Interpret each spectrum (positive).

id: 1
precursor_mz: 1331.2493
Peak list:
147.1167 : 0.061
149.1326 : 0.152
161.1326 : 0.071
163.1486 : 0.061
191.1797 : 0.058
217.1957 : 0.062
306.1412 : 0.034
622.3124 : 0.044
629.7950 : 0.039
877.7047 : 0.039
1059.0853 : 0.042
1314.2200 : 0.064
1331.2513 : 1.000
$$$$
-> Losses from the precursor: NH3 to 1314.2200. Retention 908 s. Energy setting: 21.

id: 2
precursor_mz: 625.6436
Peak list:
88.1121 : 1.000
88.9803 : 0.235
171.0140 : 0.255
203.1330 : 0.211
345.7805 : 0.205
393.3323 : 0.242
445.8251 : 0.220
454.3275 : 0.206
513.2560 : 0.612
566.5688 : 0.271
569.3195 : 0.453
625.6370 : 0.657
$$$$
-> Losses from the precursor: C3H9N to 566.5688. Retention 914 s. Energy setting: 21.

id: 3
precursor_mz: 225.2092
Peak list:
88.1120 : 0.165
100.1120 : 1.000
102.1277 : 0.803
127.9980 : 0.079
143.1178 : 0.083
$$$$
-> Not annotated. The spectrum may be mixed. Retention 915 s. Energy setting: 21.

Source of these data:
Organism: Homo sapiens; human cytomegalovirus
Acquired on: Thermo Orbitrap Exploris 240
This injection: strain: primary human foreskin fibroblasts (HFF); material: cultured primary fibroblast cells; dose: 100 ug/mL; time: 72 hours post infection; method: positive mode, reversed phase C18; treatment: HCMV infection with phosphonoacetic acid
Project: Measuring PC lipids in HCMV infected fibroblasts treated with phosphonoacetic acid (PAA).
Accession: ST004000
